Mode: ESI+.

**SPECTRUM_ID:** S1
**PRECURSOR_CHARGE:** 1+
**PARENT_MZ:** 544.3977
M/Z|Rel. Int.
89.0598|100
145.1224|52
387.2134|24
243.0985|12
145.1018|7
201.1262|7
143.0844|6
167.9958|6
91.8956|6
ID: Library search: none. No formula scored well. By mass alone: 145.1224 C8H17O2+, 145.1018 C11H13+, 89.0598 C4H9O2+. Observed at 10.9 min.

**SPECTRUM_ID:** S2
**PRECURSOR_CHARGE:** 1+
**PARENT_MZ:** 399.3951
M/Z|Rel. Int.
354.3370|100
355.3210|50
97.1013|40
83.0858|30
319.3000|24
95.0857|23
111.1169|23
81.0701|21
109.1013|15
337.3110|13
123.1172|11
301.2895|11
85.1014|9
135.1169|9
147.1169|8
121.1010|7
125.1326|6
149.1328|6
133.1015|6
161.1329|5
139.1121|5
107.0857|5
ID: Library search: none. No formula scored well. Mass differences fit C2H7N to 354.3370. By mass alone: 161.1329 C12H17+, 149.1328 C11H17+, 147.1169 C11H15+, 139.1121 C9H15O+, 135.1169 C10H15+, 133.1015 C10H13+, 125.1326 C9H17+, 123.1172 C9H15+, 121.1010 C9H13+, 111.1169 C8H15+, 109.1013 C8H13+, 107.0857 C8H11+, 97.1013 C7H13+, 95.0857 C7H11+, 85.1014 C6H13+, 83.0858 C6H11+, 81.0701 C6H9+. Observed at 11.1 min.

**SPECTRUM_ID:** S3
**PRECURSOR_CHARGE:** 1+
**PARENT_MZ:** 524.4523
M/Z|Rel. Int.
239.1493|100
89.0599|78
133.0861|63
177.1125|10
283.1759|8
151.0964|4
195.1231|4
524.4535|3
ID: C28H62NO7+; most likely C28H58O7 as [M+NH4]+. No structure assigned. Observed at 11.1 min.
Candidates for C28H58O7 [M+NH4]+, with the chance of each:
  CCCCCCCCCCCCCCCCOCCOCCOCCOCCOCCOCCO (0.24)
  CCCCCCCCCCCCCCCCC(O)COCCOCCOCCOCCOCCO (in silico) (0.03)
  not listed (0.73)
Peak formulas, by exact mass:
  m/z 151.0964 C6H15O4+
  m/z 195.1231 C8H19O5+
  m/z 239.1493 C10H23O6+
  m/z 283.1759 C12H27O7+
  m/z 524.4535 C28H62NO7+ (precursor)

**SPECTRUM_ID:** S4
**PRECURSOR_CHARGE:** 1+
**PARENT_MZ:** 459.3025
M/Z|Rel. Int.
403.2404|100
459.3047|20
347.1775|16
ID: Ion formula probably C28H44O3P+. Observed at 11.2 min.
Candidates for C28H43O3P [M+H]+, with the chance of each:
  CCC(C)c1ccc(OP(=O)(CC(C)CC(C)(C)C)Oc2ccc(C(C)CC)cc2)cc1 (0.22)
  CCC(C)c1cccc(OP(=O)(CC(C)CC(C)(C)C)Oc2ccccc2C(C)CC)c1 (0.10)
  not listed (0.68)
Peak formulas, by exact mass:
  m/z 347.1775 C20H28O3P+
  m/z 403.2404 C24H36O3P+ (C4H8 lost)
  m/z 459.3047 C28H44O3P+ (precursor)

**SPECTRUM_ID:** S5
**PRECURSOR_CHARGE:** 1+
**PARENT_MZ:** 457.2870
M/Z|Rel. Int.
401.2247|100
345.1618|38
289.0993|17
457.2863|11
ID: C28H42O3P+; most likely C28H41O3P as [M+H]+. No structure assigned. Observed at 11.4 min.
Candidates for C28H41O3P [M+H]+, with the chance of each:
  CC(C)(C)c1cc(C(C)(C)C)c2op(O)oc3c(C(C)(C)C)cc(C(C)(C)C)cc3c2c1 (0.27)
  not listed (0.73)
Peak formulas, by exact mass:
  m/z 289.0993 C16H18O3P+
  m/z 345.1618 C20H26O3P+
  m/z 401.2247 C24H34O3P+ (C4H8 lost)
  m/z 457.2863 C28H42O3P+ (precursor)

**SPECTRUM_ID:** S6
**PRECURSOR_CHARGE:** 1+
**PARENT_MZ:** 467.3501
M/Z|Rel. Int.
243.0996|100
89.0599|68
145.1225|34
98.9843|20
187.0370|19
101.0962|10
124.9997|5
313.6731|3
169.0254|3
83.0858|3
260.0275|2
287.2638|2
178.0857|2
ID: Ion formula probably C24H52O6P+. Class: Organic phosphoric acids and derivatives. Observed at 11.5 min.
Peak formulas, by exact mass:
  m/z 98.9843 H4O4P+
  m/z 101.0962 C6H13O+
  m/z 124.9997 C2H6O4P+
  m/z 145.1225 C8H17O2+
  m/z 187.0370 C4H12O6P+
  m/z 243.0996 C8H20O6P+

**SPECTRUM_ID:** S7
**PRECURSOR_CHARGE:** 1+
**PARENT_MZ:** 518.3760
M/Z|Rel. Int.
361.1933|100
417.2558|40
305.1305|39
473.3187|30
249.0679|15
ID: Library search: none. Tentative formulas, best first: C31H53NO3P+ (100% of fragment height). Mass differences fit C2H7N to 473.3187. Observed at 11.7 min.

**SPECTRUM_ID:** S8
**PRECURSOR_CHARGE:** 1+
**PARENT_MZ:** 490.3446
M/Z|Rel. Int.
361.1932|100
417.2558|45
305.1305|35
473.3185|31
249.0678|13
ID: Ion formula probably C29H49NO3P+. Class: Benzene and substituted derivatives. Observed at 11.8 min.
Candidates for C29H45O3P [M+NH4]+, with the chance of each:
  bis(2,4-ditert-butylphenyl) methyl phosphite, COP(Oc1ccc(C(C)(C)C)cc1C(C)(C)C)Oc1ccc(C(C)(C)C)cc1C(C)(C)C (0.30)
  CC(C)(C)c1ccc(OP(C)(=O)Oc2ccc(C(C)(C)C)cc2C(C)(C)C)c(C(C)(C)C)c1 (0.11)
  not listed (0.59)
Peak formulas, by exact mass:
  m/z 249.0678 C13H14O3P+
  m/z 305.1305 C17H22O3P+
  m/z 361.1932 C21H30O3P+
  m/z 417.2558 C25H38O3P+ (C4H11N lost)
  m/z 473.3185 C29H46O3P+ (NH3 lost)

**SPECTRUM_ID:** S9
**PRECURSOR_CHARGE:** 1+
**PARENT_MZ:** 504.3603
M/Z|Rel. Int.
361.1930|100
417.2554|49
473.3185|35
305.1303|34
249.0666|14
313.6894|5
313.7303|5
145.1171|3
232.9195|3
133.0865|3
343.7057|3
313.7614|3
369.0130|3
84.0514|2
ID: Ion formula probably C30H51NO3P+. Another ion of the same compound would help confirm this. Observed at 11.8 min.
Peak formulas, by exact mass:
  m/z 305.1303 C17H22O3P+
  m/z 361.1930 C21H30O3P+
  m/z 417.2554 C25H38O3P+ (C5H13N lost)
  m/z 473.3185 C29H46O3P+ (CH5N lost)

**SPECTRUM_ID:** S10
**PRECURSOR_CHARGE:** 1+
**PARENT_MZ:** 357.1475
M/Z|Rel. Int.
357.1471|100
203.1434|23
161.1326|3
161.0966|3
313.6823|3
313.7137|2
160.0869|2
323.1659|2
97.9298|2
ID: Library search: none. Tentative formulas, best first: C19H22ClN4O+ (62% of fragment height). By mass alone: 161.1326 C12H17+, 160.0869 C9H10N3+. Observed at 12.1 min.

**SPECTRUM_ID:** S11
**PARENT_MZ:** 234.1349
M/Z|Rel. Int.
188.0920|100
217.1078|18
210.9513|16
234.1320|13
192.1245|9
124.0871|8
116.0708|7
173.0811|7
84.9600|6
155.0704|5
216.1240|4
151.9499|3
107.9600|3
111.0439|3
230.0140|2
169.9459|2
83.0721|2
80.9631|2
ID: Ion formula probably C11H16N5O+. The call may need more than this one scan. Observed at 13.0 min.

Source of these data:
Source given for the study: Ocean Environmental Samples
Instrument: Q Exactive
Sample: method: Q Exactive
Project: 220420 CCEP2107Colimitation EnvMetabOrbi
